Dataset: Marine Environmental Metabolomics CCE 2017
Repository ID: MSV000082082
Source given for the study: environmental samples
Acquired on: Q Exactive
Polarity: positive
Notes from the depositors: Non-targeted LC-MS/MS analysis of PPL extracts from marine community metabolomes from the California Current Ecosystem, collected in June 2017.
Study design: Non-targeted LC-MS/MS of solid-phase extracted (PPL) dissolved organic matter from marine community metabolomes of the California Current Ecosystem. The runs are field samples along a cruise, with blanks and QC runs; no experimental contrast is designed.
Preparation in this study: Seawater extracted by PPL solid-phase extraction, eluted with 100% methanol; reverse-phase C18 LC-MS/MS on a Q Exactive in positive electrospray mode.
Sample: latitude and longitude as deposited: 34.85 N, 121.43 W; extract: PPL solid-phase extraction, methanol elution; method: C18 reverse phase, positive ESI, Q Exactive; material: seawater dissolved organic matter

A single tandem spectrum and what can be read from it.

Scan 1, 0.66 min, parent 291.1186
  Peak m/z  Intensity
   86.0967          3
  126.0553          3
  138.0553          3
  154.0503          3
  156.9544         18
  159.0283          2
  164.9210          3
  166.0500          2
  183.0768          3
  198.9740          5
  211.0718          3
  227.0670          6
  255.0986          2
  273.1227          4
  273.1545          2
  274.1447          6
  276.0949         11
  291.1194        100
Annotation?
Fragments with one fitting formula: 154.0503 C7H8NO3+, 138.0553 C7H8NO2+, 126.0553 C6H8NO2+, 86.0967 C5H12N+. No formula scored well. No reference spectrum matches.
